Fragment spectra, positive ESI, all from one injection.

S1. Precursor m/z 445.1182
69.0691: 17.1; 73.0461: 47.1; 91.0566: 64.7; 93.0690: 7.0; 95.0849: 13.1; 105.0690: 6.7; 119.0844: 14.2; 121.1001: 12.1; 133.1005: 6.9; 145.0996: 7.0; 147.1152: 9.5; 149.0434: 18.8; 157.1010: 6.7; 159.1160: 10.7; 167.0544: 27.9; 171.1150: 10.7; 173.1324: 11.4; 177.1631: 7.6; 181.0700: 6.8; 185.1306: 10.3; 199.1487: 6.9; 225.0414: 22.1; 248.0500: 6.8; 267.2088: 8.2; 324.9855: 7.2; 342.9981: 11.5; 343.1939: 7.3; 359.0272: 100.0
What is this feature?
Tentative composition C20H26KN2O5S+. Eluted at 1020 s.

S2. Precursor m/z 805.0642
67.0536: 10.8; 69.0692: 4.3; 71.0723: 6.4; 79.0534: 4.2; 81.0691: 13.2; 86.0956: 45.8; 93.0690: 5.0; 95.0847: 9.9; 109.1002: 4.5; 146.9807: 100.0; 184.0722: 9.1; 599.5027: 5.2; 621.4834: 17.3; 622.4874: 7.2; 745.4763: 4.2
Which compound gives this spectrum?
By mass alone: 95.0847 C7H11+, 86.0956 C5H12N+, 81.0691 C6H9+, 67.0536 C5H7+. No confident formula. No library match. Eluted at 1021 s.

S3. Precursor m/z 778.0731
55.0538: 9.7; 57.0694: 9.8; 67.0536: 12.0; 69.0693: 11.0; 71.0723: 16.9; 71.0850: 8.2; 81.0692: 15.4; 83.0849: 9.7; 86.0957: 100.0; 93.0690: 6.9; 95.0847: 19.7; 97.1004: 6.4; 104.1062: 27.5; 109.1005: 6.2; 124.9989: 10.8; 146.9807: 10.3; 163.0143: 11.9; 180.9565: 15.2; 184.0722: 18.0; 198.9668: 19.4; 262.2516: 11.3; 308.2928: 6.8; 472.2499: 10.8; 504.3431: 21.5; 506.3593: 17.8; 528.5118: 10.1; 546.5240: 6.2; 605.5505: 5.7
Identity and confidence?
By mass alone: 109.1005 C8H13+, 104.1062 C5H14NO+, 97.1004 C7H13+, 95.0847 C7H11+, 93.0690 C7H9+, 86.0957 C5H12N+, 83.0849 C6H11+, 81.0692 C6H9+, 71.0850 C5H11+, 69.0693 C5H9+, 67.0536 C5H7+, 57.0694 C4H9+, 55.0538 C4H7+. Commonly read as 104.1062 (choline), though other structures fit. No confident formula. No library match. Eluted at 1026 s.

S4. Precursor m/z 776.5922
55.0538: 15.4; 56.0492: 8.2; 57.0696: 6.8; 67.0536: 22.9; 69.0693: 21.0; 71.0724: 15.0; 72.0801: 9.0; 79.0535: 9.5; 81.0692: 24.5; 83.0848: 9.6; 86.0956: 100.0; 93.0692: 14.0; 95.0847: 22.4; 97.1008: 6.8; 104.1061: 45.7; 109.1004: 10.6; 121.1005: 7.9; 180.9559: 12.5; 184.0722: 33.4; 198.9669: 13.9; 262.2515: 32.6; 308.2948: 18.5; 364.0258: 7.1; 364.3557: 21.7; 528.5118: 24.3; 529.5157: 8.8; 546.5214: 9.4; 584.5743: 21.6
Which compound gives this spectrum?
By mass alone: 121.1005 C9H13+, 109.1004 C8H13+, 104.1061 C5H14NO+, 97.1008 C7H13+, 95.0847 C7H11+, 93.0692 C7H9+, 86.0956 C5H12N+, 83.0848 C6H11+, 81.0692 C6H9+, 79.0535 C6H7+, 72.0801 C4H10N+, 69.0693 C5H9+, 67.0536 C5H7+, 57.0696 C4H9+, 56.0492 C3H6N+, 55.0538 C4H7+. Commonly read as 104.1061 (choline), though other structures fit. No confident formula. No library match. Eluted at 1028 s.

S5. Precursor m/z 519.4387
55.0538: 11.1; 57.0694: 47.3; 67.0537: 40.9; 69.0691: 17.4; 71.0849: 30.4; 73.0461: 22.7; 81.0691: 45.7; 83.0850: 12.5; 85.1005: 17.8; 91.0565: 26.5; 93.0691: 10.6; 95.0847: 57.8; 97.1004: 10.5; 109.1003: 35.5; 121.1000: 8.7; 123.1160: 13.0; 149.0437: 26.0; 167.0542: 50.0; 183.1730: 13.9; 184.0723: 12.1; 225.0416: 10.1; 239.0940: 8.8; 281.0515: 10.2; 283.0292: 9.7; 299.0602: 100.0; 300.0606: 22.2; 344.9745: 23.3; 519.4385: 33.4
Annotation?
By mass alone: 149.0437 C5H9O5+, 123.1160 C9H15+, 121.1000 C9H13+, 109.1003 C8H13+, 97.1004 C7H13+, 95.0847 C7H11+, 93.0691 C7H9+, 85.1005 C6H13+, 83.0850 C6H11+, 81.0691 C6H9+, 71.0849 C5H11+, 69.0691 C5H9+, 67.0537 C5H7+, 57.0694 C4H9+, 55.0538 C4H7+. No confident formula. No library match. Eluted at 1031 s.

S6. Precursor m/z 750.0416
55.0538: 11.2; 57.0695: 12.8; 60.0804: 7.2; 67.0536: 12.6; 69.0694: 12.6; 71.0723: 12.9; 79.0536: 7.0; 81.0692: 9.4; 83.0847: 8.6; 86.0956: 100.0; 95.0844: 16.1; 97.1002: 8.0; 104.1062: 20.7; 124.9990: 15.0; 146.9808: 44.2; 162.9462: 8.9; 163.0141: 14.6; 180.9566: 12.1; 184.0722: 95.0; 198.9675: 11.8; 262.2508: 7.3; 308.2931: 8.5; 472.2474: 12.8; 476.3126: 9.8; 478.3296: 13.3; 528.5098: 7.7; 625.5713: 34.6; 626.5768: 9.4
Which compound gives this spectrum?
By mass alone: 104.1062 C5H14NO+, 97.1002 C7H13+, 95.0844 C7H11+, 86.0956 C5H12N+, 83.0847 C6H11+, 81.0692 C6H9+, 79.0536 C6H7+, 69.0694 C5H9+, 67.0536 C5H7+, 60.0804 C3H10N+, 57.0695 C4H9+, 55.0538 C4H7+. Commonly read as 104.1062 (choline), though other structures fit. No confident formula. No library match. Eluted at 1032 s.

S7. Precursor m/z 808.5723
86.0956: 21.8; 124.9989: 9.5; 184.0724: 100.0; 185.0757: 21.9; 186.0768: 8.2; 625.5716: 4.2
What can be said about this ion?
Likely the lipid PC 38:6 (C46H80NO8P, [M+H]+). What was isolated is the M+2 isotope of that ion. Eluted at 1033 s.

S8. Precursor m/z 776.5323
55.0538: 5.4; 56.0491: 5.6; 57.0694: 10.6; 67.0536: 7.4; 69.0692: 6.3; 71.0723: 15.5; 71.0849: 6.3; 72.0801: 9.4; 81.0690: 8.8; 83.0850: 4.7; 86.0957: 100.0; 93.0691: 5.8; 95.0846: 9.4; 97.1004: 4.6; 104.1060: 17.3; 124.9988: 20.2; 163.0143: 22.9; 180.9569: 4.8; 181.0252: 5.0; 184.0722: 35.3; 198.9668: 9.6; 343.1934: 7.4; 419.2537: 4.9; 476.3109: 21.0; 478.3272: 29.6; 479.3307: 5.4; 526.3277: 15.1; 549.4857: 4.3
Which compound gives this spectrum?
By mass alone: 104.1060 C5H14NO+, 95.0846 C7H11+, 93.0691 C7H9+, 86.0957 C5H12N+, 81.0690 C6H9+, 72.0801 C4H10N+, 71.0849 C5H11+, 69.0692 C5H9+, 67.0536 C5H7+, 57.0694 C4H9+, 56.0491 C3H6N+, 55.0538 C4H7+. Commonly read as 104.1060 (choline), though other structures fit. No confident formula. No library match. Eluted at 1035 s.

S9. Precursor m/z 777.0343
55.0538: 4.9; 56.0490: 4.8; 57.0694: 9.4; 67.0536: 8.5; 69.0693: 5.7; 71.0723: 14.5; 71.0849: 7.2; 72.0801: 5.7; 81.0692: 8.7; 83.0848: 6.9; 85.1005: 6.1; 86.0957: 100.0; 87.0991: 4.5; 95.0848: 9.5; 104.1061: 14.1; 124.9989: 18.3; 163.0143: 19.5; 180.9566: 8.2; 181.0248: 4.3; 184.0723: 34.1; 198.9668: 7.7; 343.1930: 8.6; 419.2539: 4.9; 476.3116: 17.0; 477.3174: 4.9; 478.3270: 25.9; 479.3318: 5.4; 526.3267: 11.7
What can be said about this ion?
By mass alone: 104.1061 C5H14NO+, 95.0848 C7H11+, 86.0957 C5H12N+, 85.1005 C6H13+, 83.0848 C6H11+, 81.0692 C6H9+, 72.0801 C4H10N+, 71.0849 C5H11+, 69.0693 C5H9+, 67.0536 C5H7+, 57.0694 C4H9+. No confident formula. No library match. Eluted at 1035 s.

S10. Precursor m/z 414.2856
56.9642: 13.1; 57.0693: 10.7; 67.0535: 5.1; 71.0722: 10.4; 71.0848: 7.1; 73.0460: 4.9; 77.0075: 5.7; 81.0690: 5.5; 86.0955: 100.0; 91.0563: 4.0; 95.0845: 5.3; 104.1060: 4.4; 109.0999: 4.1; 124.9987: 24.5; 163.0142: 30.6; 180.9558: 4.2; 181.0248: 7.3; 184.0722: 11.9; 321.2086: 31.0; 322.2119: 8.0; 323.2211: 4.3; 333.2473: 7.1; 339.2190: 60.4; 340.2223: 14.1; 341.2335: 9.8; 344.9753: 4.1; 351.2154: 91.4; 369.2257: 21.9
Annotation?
Mass differences fit C2H7N to 369.2257. By mass alone: 95.0845 C7H11+, 86.0955 C5H12N+, 81.0690 C6H9+, 71.0848 C5H11+, 67.0535 C5H7+, 57.0693 C4H9+. No confident formula. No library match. Eluted at 1038 s.

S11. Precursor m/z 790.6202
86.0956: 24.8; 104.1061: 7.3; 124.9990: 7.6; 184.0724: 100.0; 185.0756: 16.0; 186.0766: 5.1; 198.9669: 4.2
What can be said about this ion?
Tentatively the lipid PC 36:1 (C44H86NO8P, [M+H]+). What was isolated is the M+2 isotope of that ion. Eluted at 1042 s.

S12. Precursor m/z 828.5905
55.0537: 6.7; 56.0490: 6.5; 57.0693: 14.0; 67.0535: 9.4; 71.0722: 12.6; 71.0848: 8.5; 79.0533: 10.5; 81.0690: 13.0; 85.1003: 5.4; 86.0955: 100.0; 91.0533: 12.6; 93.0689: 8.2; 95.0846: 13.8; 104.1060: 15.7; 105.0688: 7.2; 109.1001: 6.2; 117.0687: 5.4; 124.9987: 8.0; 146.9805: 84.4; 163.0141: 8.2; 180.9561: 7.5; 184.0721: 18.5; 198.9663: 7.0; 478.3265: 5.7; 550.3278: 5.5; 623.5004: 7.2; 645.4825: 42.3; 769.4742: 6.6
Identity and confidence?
By mass alone: 117.0687 C9H9+, 109.1001 C8H13+, 105.0688 C8H9+, 104.1060 C5H14NO+, 95.0846 C7H11+, 93.0689 C7H9+, 91.0533 C7H7+, 86.0955 C5H12N+, 85.1003 C6H13+, 81.0690 C6H9+, 79.0533 C6H7+, 71.0848 C5H11+, 67.0535 C5H7+, 57.0693 C4H9+, 56.0490 C3H6N+, 55.0537 C4H7+. Commonly read as 104.1060 (choline), though other structures fit. No confident formula. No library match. Eluted at 1043 s.

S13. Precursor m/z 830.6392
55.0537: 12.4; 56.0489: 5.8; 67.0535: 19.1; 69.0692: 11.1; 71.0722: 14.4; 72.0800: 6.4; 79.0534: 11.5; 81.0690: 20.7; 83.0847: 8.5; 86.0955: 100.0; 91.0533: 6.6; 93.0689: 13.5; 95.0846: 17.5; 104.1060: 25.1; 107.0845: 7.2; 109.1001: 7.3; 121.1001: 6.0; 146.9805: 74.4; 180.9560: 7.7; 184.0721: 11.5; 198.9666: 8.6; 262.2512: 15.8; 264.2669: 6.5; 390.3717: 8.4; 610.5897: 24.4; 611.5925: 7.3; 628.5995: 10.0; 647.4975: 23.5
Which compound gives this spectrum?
By mass alone: 121.1001 C9H13+, 109.1001 C8H13+, 107.0845 C8H11+, 104.1060 C5H14NO+, 95.0846 C7H11+, 93.0689 C7H9+, 91.0533 C7H7+, 86.0955 C5H12N+, 83.0847 C6H11+, 81.0690 C6H9+, 79.0534 C6H7+, 72.0800 C4H10N+, 69.0692 C5H9+, 67.0535 C5H7+, 56.0489 C3H6N+, 55.0537 C4H7+. Commonly read as 104.1060 (choline), though other structures fit. No confident formula. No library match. Eluted at 1046 s.

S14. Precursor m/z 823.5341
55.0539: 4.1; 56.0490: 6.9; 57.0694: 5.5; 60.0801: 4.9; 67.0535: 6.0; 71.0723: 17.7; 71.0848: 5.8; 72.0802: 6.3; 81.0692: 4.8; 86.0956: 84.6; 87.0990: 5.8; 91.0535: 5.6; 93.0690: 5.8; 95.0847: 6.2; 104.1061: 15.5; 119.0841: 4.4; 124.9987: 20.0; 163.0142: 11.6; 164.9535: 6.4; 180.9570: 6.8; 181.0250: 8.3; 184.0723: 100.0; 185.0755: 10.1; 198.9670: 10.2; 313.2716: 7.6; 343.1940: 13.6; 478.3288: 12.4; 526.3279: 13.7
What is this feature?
By mass alone: 104.1061 C5H14NO+, 95.0847 C7H11+, 93.0690 C7H9+, 91.0535 C7H7+, 86.0956 C5H12N+, 72.0802 C4H10N+, 71.0848 C5H11+, 67.0535 C5H7+, 57.0694 C4H9+, 56.0490 C3H6N+. Commonly read as 104.1061 (choline), though other structures fit. No confident formula. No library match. Eluted at 1051 s.

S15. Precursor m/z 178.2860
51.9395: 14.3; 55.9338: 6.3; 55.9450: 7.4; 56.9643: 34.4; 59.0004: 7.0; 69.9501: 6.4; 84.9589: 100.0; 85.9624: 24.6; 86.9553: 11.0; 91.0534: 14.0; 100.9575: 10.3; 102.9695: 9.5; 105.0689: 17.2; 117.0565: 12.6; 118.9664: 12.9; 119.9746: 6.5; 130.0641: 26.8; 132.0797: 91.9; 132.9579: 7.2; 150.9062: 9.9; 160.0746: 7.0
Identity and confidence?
No confident formula. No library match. Eluted at 1052 s.

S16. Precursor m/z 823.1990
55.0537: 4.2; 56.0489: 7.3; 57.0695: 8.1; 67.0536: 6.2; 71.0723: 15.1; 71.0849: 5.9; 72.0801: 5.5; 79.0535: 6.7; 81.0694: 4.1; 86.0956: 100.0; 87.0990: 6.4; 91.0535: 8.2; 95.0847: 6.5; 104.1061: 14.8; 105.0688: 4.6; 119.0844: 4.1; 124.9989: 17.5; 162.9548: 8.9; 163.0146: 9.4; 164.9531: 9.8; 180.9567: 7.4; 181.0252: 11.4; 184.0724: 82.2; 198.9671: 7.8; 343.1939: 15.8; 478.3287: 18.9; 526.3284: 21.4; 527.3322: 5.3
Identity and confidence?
By mass alone: 104.1061 C5H14NO+, 95.0847 C7H11+, 91.0535 C7H7+, 86.0956 C5H12N+, 79.0535 C6H7+, 72.0801 C4H10N+, 71.0849 C5H11+, 67.0536 C5H7+, 57.0695 C4H9+, 56.0489 C3H6N+. No confident formula. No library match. Eluted at 1054 s.

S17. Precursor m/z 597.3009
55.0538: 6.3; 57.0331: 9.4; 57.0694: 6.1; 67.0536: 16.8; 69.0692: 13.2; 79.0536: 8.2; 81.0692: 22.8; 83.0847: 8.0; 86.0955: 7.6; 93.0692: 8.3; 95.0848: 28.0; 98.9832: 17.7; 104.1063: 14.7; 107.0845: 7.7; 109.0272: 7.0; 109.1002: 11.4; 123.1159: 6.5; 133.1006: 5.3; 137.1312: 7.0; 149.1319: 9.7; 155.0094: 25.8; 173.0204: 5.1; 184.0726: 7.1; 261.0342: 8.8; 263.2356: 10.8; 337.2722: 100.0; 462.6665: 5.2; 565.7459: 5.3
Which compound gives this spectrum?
Tentatively the lipid LPI 18:2 (C27H49O12P, [M+H]+). Eluted at 1057 s.
Peaks:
  337.2722 C21H37O3+
  263.2356 C18H31O+
  261.0342 C6H14O9P+
  173.0204 C3H10O6P+
  155.0094 C3H8O5P+
  149.1319 C11H17+
  137.1312 C10H17+
  133.1006 C10H13+
  123.1159 C9H15+
  109.1002 C8H13+
  109.0272 C6H5O2+
  107.0845 C8H11+
  98.9832 H4O4P+
  95.0848 C7H11+
  93.0692 C7H9+
  83.0847 C6H11+
  81.0692 C6H9+
  79.0536 C6H7+
  69.0692 C5H9+
  67.0536 C5H7+
  57.0694 C4H9+
  57.0331 C3H5O+
  55.0538 C4H7+

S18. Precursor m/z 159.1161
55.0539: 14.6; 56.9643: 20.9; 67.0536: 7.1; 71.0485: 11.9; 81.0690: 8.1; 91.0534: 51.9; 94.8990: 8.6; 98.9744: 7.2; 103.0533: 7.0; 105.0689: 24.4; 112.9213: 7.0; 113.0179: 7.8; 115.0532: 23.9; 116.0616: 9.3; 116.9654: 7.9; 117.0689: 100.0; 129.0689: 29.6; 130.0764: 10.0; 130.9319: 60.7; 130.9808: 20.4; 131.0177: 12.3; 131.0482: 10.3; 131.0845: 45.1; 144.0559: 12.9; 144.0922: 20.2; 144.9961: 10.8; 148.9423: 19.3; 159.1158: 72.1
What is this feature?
Tentative composition C12H15+. Eluted at 1064 s.
Peaks:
  159.1158 precursor
  144.0922 C11H12+•
  131.0845 C10H11+ (loss of C2H4)
  130.0764 C10H10+•
  129.0689 C10H9+ (loss of C2H6)
  117.0689 C9H9+ (loss of C3H6)
  115.0532 C9H7+ (loss of C3H8)
  105.0689 C8H9+ (loss of C4H6)
  103.0533 C8H7+ (loss of C4H8)
  91.0534 C7H7+ (loss of C5H8)
  81.0690 C6H9+ (loss of C6H6)
  67.0536 C5H7+ (loss of C7H8)
  55.0539 C4H7+ (loss of C8H8)

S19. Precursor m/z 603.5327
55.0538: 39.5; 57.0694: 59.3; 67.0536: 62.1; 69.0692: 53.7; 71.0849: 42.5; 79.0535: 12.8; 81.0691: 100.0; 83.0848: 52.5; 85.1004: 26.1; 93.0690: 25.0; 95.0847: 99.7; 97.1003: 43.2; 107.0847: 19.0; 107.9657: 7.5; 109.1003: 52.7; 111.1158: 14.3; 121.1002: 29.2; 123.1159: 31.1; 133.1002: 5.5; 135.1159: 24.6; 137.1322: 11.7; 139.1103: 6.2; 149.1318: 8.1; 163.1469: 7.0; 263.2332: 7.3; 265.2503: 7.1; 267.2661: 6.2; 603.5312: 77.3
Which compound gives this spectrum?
Ion C39H71O4+, likely [M+H-H2O]+ of C39H72O5; structure open. Likely class: Glycerolipids. Eluted at 1071 s.
Peaks:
  603.5312 precursor
  267.2661 C18H35O+
  265.2503 C18H33O+
  163.1469 C12H19+
  149.1318 C11H17+
  139.1103 C9H15O+
  137.1322 C10H17+
  135.1159 C10H15+
  133.1002 C10H13+
  123.1159 C9H15+
  121.1002 C9H13+
  111.1158 C8H15+
  109.1003 C8H13+
  107.0847 C8H11+
  97.1003 C7H13+
  95.0847 C7H11+
  93.0690 C7H9+
  85.1004 C6H13+
  83.0848 C6H11+
  81.0691 C6H9+
  79.0535 C6H7+
  71.0849 C5H11+
  69.0692 C5H9+
  67.0536 C5H7+
  57.0694 C4H9+
  55.0538 C4H7+

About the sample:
Organism or sample type: Homo sapiens
Mass spectrometer: Orbitrap Fusion Lumos
Study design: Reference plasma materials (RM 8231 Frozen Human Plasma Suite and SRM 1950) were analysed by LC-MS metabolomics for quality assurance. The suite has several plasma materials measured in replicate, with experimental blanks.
Group: suite 2 material A
Material: plasma (NIST RM 8231 suite)
Method: C18 HSS T3, positive mode
Extract: cold ethanol protein precipitation
Project: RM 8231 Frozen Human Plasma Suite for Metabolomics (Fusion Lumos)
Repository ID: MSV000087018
